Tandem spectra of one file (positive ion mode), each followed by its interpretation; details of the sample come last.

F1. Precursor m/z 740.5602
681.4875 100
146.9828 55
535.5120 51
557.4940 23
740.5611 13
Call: Tentatively the lipid PC O-32:1 (C40H80NO7P, [M+Na]+). (p = 0.55). Retention 1208 s.
Peak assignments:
- 146.9828 C2H5NaO4P+
- 535.5120 C35H67O3+
- 681.4875 C37H71NaO7P+ loss of C3H9N
- 740.5611 C40H80NNaO7P+ precursor

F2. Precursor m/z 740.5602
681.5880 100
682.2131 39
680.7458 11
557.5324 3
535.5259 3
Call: Tentative composition C40H80NNaO7P+. A better scan would help confirm this. Retention 1209 s.

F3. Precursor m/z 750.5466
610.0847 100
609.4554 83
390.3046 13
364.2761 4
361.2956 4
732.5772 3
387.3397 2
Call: The ion is C43H77NO7P+. A better scan would help confirm this. Some main peaks are unassigned, so the spectrum may be mixed. Retention 1212 s.

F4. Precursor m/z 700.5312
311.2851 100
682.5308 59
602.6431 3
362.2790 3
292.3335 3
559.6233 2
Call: Tentative composition C39H75NO7P+. Retention 1220 s.

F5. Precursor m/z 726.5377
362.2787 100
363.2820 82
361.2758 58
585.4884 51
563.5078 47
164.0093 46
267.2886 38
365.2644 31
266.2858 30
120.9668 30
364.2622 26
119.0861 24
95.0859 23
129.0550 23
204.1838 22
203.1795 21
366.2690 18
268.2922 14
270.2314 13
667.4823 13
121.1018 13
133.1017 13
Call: Tentative composition C41H75NO7P+. Class: Glycerophospholipids. The selected precursor is its M+2 isotope peak. (p = 0.90). Retention 1223 s.

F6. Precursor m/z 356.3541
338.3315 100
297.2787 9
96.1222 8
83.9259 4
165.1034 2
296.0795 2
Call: The ion is C22H46NO2+. Some main peaks are unassigned, so the spectrum may be mixed. Retention 1224 s.

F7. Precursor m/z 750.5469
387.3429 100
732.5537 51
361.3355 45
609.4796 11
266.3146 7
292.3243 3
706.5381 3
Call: Tentative composition C43H77NO7P+. A better scan would help confirm this. Some main peaks are unassigned, so the spectrum may be mixed. Retention 1225 s.

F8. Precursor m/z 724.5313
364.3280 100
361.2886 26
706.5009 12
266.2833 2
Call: Probably PE 36:3, C41H76NO8P, as [M+H-H2O]+. (p = 0.77). Retention 1229 s.
Peak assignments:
- 361.2886 C20H42O3P+

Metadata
Sample origin: Homo sapiens
Acquired on: LTQ Orbitrap Velos
Preparation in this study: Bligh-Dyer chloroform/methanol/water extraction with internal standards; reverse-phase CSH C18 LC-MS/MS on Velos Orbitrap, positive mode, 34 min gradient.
Time: 48 h
Strain: HEK293T
Material: cells
Treatment: viral protein NSP8 plasmid
Data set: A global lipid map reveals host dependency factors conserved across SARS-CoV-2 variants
